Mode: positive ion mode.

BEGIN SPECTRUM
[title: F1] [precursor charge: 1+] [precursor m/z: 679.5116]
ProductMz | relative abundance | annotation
111.041 | 1.5 | 
162.927 | 1.3 | 
175.853 | 1.3 | 
220.901 | 1.2 | 
277.270 | 1.3 | 
298.998 | 1.3 | 
395.276 | 15.1 | C21H40NaO5+
465.319 | 2.8 | 
549.410 | 1.6 | 
591.459 | 2.2 | 
633.471 | 100.0 | C36H66NaO7+ (loss of C2H6O)
647.486 | 2.8 | 
661.503 | 8.0 | C38H70NaO7+ (loss of H2O)
679.515 | 49.3 | C38H72NaO8+ precursor
END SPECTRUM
Likely formula C38H72O8 ([M+Na]+, ion C38H72NaO8+). Confidence 0.72. Elutes at 697 s.

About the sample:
Source given for the study: environmental samples
Mass spectrometer: Q Exactive
Extract: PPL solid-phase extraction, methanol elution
Material: seawater dissolved organic matter
Method: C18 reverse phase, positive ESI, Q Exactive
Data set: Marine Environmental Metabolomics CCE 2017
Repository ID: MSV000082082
